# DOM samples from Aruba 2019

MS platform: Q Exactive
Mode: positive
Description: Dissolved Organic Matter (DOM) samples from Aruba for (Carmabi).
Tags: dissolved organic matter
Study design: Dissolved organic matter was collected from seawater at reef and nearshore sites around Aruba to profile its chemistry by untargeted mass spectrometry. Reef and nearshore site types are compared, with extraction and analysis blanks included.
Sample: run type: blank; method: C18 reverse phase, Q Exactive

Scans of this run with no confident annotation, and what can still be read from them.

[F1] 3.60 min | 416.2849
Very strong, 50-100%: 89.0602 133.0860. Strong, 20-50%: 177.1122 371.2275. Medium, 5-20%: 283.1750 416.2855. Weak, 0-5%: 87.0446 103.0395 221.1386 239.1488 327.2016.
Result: Likely formula C18H38O9 ([M+NH4]+, ion C18H42NO9+).
Ranked candidates for C18H38O9 [M+NH4]+: 3,6,9,12,15,18,21,24-octaoxahexacosan-1-ol, CCOCCOCCOCCOCCOCCOCCOCCOCCO (0.36); not listed (0.64)
Annotated peaks: m/z 416.2855 C18H42NO9+ precursor; m/z 371.2275 C16H35O9+; m/z 327.2016 C14H31O8+; m/z 283.1750 C12H27O7+; m/z 177.1122 C8H17O4+; m/z 133.0860 C6H13O3+; m/z 89.0602 C4H9O2+; m/z 87.0446 C4H7O2+

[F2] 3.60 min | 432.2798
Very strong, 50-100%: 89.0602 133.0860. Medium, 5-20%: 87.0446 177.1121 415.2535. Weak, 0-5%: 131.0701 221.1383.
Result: Likely Nonaethylene glycol, OCCOCCOCCOCCOCCOCCOCCOCCOCCO (C18H38O10, [M+NH4]+).
Ranked candidates for C18H38O10 [M+NH4]+: Nonaethylene glycol, OCCOCCOCCOCCOCCOCCOCCOCCOCCO (0.88); not listed (0.12)
Annotated peaks: m/z 415.2535 C18H39O10+; m/z 177.1121 C8H17O4+; m/z 133.0860 C6H13O3+; m/z 89.0602 C4H9O2+; m/z 87.0446 C4H7O2+

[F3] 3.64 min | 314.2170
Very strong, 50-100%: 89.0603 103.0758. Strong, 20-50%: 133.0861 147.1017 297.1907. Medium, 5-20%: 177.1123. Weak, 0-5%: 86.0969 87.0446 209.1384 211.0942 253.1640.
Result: Likely hexaethylene glycol monomethyl ether, COCCOCCOCCOCCOCCOCCO (C13H28O7, [M+NH4]+).
Ranked candidates for C13H28O7 [M+NH4]+: hexaethylene glycol monomethyl ether, COCCOCCOCCOCCOCCOCCO (0.80); not listed (0.20)
Annotated peaks: m/z 297.1907 C13H29O7+; m/z 147.1017 C7H15O3+; m/z 133.0861 C6H13O3+; m/z 103.0758 C5H11O2+; m/z 89.0603 C4H9O2+

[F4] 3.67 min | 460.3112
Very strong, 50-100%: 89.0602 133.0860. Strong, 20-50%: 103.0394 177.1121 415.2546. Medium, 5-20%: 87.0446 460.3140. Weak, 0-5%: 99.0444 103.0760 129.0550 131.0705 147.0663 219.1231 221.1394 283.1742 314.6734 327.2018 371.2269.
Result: Tentatively PEG-10EO, CCOCCOCCOCCOCCOCCOCCOCCOCCOCCO (C20H42O10, [M+NH4]+).
Ranked candidates for C20H42O10 [M+NH4]+: PEG-10EO, CCOCCOCCOCCOCCOCCOCCOCCOCCOCCO (0.54); not listed (0.46)
Annotated peaks: m/z 460.3140 C20H46NO10+ precursor; m/z 415.2546 C18H39O10+; m/z 327.2018 C14H31O8+; m/z 177.1121 C8H17O4+; m/z 133.0860 C6H13O3+; m/z 131.0705 C6H11O3+; m/z 103.0394 C4H7O3+; m/z 89.0602 C4H9O2+; m/z 87.0446 C4H7O2+

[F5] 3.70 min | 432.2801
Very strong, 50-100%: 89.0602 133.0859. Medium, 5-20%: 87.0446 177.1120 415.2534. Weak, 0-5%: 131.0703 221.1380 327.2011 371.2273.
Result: Likely Nonaethylene glycol, OCCOCCOCCOCCOCCOCCOCCOCCOCCO (C18H38O10, [M+NH4]+).
Ranked candidates for C18H38O10 [M+NH4]+: Nonaethylene glycol, OCCOCCOCCOCCOCCOCCOCCOCCOCCO (0.88); not listed (0.12)
Annotated peaks: m/z 415.2534 C18H39O10+; m/z 177.1120 C8H17O4+; m/z 133.0859 C6H13O3+; m/z 89.0602 C4H9O2+; m/z 87.0446 C4H7O2+

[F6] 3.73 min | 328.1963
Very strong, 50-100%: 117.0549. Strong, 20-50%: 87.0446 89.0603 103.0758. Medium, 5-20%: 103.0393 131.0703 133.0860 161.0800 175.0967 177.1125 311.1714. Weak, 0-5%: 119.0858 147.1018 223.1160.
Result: Likely COC(=O)COCCOCCOCCOCCOCCO (C13H26O8, [M+NH4]+). Likely class: Carboxylic acids and derivatives.
Ranked candidates for C13H26O8 [M+NH4]+: COC(=O)COCCOCCOCCOCCOCCO (0.72); not listed (0.28)
Annotated peaks: m/z 311.1714 C13H27O8+; m/z 177.1125 C8H17O4+; m/z 175.0967 C8H15O4+; m/z 147.1018 C7H15O3+; m/z 133.0860 C6H13O3+; m/z 131.0703 C6H11O3+; m/z 117.0549 C5H9O3+; m/z 103.0758 C5H11O2+; m/z 103.0393 C4H7O3+; m/z 89.0603 C4H9O2+; m/z 87.0446 C4H7O2+

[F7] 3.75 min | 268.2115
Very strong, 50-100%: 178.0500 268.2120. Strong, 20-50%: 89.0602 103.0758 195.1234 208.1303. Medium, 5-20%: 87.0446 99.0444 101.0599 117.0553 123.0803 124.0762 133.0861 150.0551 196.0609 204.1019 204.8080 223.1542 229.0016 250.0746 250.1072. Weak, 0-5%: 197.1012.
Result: Ion formula probably C12H30NO5+. The call may need more than this one scan.
Annotated peaks: m/z 268.2120 C12H30NO5+ precursor; m/z 223.1542 C10H23O5+; m/z 195.1234 C8H19O5+; m/z 133.0861 C6H13O3+; m/z 123.0803 C8H11O+; m/z 117.0553 C5H9O3+; m/z 103.0758 C5H11O2+; m/z 101.0599 C5H9O2+; m/z 99.0444 C5H7O2+; m/z 89.0602 C4H9O2+; m/z 87.0446 C4H7O2+

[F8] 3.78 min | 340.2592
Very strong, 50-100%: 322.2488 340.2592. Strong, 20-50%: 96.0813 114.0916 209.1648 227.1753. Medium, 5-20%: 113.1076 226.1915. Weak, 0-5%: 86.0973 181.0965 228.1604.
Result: Likely O=C1CCCCCNC(=O)CCCCCNC(=O)CCCCCN1 (C18H33N3O3, [M+H]+).
Ranked candidates for C18H33N3O3 [M+H]+: O=C1CCCCCNC(=O)CCCCCNC(=O)CCCCCN1 (0.75); not listed (0.25)
Annotated peaks: m/z 340.2592 C18H34N3O3+ precursor; m/z 322.2488 C18H32N3O2+; m/z 227.1753 C12H23N2O2+; m/z 226.1915 C12H24N3O+; m/z 209.1648 C12H21N2O+; m/z 114.0916 C6H12NO+; m/z 113.1076 C6H13N2+; m/z 96.0813 C6H10N+

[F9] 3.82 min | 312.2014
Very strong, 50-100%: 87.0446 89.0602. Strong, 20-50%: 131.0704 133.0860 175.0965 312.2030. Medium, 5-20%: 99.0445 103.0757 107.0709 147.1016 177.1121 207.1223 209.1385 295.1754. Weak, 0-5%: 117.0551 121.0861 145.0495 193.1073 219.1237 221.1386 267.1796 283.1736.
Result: Likely formula C13H26O7 ([M+NH4]+, ion C13H30NO7+).
Ranked candidates for C13H26O7 [M+NH4]+: COCCOCCOCCOCCOCCC(=O)OC (0.29); OCCOCCOCCOCCOCCOCC1CO1 (0.04); COCCOCCOCCOCCOCCOCC=O (0.04); not listed (0.63)
Annotated peaks: m/z 312.2030 C13H30NO7+ precursor; m/z 295.1754 C13H27O7+; m/z 209.1385 C9H21O5+; m/z 207.1223 C9H19O5+; m/z 177.1121 C8H17O4+; m/z 147.1016 C7H15O3+; m/z 133.0860 C6H13O3+; m/z 131.0704 C6H11O3+; m/z 107.0709 C4H11O3+; m/z 103.0757 C5H11O2+; m/z 99.0445 C5H7O2+; m/z 89.0602 C4H9O2+; m/z 87.0446 C4H7O2+

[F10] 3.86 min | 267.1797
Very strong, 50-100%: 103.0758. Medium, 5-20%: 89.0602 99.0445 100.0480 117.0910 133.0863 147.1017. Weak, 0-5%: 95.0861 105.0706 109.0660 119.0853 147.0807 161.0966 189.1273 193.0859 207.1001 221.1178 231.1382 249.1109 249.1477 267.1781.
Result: Tentatively 2,5,8,11,14,17-Hexaoxaoctadecane, COCCOCCOCCOCCOCCOC or a related isomer (C12H26O6, [M+H]+). Likely class: Organooxygen compounds.
Ranked candidates for C12H26O6 [M+H]+: 2,5,8,11,14,17-Hexaoxaoctadecane, COCCOCCOCCOCCOCCOC (0.30); not listed (0.70)
Annotated peaks: m/z 267.1781 C12H27O6+ precursor; m/z 147.1017 C7H15O3+; m/z 133.0863 C6H13O3+; m/z 117.0910 C6H13O2+; m/z 103.0758 C5H11O2+; m/z 99.0445 C5H7O2+; m/z 89.0602 C4H9O2+

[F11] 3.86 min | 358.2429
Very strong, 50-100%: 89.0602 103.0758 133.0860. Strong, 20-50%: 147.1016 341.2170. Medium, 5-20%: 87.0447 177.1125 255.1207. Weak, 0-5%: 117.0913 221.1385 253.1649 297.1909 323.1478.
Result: Likely COCCOCCOCCOCCOCCOCCOCCO (C15H32O8, [M+NH4]+).
Ranked candidates for C15H32O8 [M+NH4]+: COCCOCCOCCOCCOCCOCCOCCO (0.76); not listed (0.24)
Annotated peaks: m/z 341.2170 C15H33O8+; m/z 177.1125 C8H17O4+; m/z 147.1016 C7H15O3+; m/z 133.0860 C6H13O3+; m/z 103.0758 C5H11O2+; m/z 89.0602 C4H9O2+; m/z 87.0447 C4H7O2+

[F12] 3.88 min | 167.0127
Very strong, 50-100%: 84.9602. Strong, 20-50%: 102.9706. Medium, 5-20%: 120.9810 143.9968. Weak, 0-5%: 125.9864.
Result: Reads as inorganic or metal-containing ion.

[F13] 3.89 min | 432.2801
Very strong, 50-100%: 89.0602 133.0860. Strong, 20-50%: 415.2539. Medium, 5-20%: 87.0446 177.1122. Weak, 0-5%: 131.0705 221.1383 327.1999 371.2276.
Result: Likely Nonaethylene glycol, OCCOCCOCCOCCOCCOCCOCCOCCOCCO (C18H38O10, [M+NH4]+).
Ranked candidates for C18H38O10 [M+NH4]+: Nonaethylene glycol, OCCOCCOCCOCCOCCOCCOCCOCCOCCO (0.88); not listed (0.12)
Annotated peaks: m/z 415.2539 C18H39O10+; m/z 177.1122 C8H17O4+; m/z 133.0860 C6H13O3+; m/z 89.0602 C4H9O2+; m/z 87.0446 C4H7O2+

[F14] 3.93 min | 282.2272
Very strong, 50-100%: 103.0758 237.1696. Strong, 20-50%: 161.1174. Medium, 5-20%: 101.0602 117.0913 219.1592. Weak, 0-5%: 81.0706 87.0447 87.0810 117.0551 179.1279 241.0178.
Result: Likely formula C13H28O5 ([M+NH4]+, ion C13H32NO5+).
Annotated peaks: m/z 237.1696 C11H25O5+; m/z 219.1592 C11H23O4+; m/z 117.0913 C6H13O2+; m/z 103.0758 C5H11O2+; m/z 101.0602 C5H9O2+

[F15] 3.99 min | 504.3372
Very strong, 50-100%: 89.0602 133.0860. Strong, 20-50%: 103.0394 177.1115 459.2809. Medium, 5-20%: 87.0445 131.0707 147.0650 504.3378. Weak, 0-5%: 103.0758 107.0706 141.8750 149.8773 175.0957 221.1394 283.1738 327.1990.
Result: Likely formula C22H46O11 ([M+NH4]+, ion C22H50NO11+).
Ranked candidates for C22H46O11 [M+NH4]+: CCOCCOCCOCCOCCOCCOCCOCCOCCOCCOCCO (0.30); not listed (0.70)
Annotated peaks: m/z 504.3378 C22H50NO11+ precursor; m/z 459.2809 C20H43O11+; m/z 177.1115 C8H17O4+; m/z 147.0650 C6H11O4+; m/z 133.0860 C6H13O3+; m/z 131.0707 C6H11O3+; m/z 103.0394 C4H7O3+; m/z 89.0602 C4H9O2+; m/z 87.0445 C4H7O2+

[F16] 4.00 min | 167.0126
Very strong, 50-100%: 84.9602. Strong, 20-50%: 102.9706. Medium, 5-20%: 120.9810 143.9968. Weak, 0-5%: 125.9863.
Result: Reads as inorganic or metal-containing ion.

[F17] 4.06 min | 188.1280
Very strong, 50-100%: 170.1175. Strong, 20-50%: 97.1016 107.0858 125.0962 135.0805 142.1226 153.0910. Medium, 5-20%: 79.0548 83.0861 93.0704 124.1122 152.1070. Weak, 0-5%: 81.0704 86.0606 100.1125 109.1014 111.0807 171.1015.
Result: Tentatively 9-amino-9-oxononanoic acid, NC(=O)CCCCCCCC(=O)O (C9H17NO3, [M+H]+).
Ranked candidates for C9H17NO3 [M+H]+: 9-amino-9-oxononanoic acid, NC(=O)CCCCCCCC(=O)O (0.53); 8-amino-7-oxononanoic acid, CC(N)C(=O)CCCCCC(=O)O (0.07); 8-amino-2-methyl-8-oxooctanoic acid, CC(CCCCCC(N)=O)C(=O)O (0.05); not listed (0.35)
Annotated peaks: m/z 171.1015 C9H15O3+; m/z 170.1175 C9H16NO2+; m/z 153.0910 C9H13O2+; m/z 152.1070 C9H14NO+; m/z 142.1226 C8H16NO+; m/z 135.0805 C9H11O+; m/z 125.0962 C8H13O+; m/z 124.1122 C8H14N+; m/z 107.0858 C8H11+; m/z 97.1016 C7H13+; m/z 93.0704 C7H9+; m/z 83.0861 C6H11+; m/z 79.0548 C6H7+

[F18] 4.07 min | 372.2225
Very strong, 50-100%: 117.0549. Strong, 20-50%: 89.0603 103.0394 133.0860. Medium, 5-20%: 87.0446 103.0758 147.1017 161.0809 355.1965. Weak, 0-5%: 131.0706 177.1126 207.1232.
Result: Likely COC(=O)COCCOCCOCCOCCOCCOCCO (C15H30O9, [M+NH4]+).
Ranked candidates for C15H30O9 [M+NH4]+: COC(=O)COCCOCCOCCOCCOCCOCCO (0.73); O=C(O)CCOCCOCCOCCOCCOCCOCCO (0.05); not listed (0.22)
Annotated peaks: m/z 355.1965 C15H31O9+; m/z 177.1126 C8H17O4+; m/z 161.0809 C7H13O4+; m/z 147.1017 C7H15O3+; m/z 133.0860 C6H13O3+; m/z 131.0706 C6H11O3+; m/z 117.0549 C5H9O3+; m/z 103.0758 C5H11O2+; m/z 103.0394 C4H7O3+; m/z 89.0603 C4H9O2+; m/z 87.0446 C4H7O2+

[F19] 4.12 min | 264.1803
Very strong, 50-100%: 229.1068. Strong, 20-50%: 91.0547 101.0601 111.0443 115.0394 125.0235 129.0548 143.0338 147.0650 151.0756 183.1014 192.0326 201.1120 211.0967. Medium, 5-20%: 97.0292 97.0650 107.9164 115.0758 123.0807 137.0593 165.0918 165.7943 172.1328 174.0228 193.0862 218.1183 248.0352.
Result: Ion formula probably C12H26NO5+. This ion alone may not settle the call.
Annotated peaks: m/z 201.1120 C10H17O4+; m/z 183.1014 C10H15O3+; m/z 172.1328 C9H18NO2+; m/z 165.0918 C10H13O2+; m/z 151.0756 C9H11O2+; m/z 147.0650 C6H11O4+; m/z 143.0338 C6H7O4+; m/z 137.0593 C8H9O2+; m/z 129.0548 C6H9O3+; m/z 125.0235 C6H5O3+; m/z 123.0807 C8H11O+; m/z 115.0758 C6H11O2+; m/z 115.0394 C5H7O3+; m/z 111.0443 C6H7O2+; m/z 101.0601 C5H9O2+; m/z 97.0650 C6H9O+; m/z 97.0292 C5H5O2+; m/z 91.0547 C7H7+
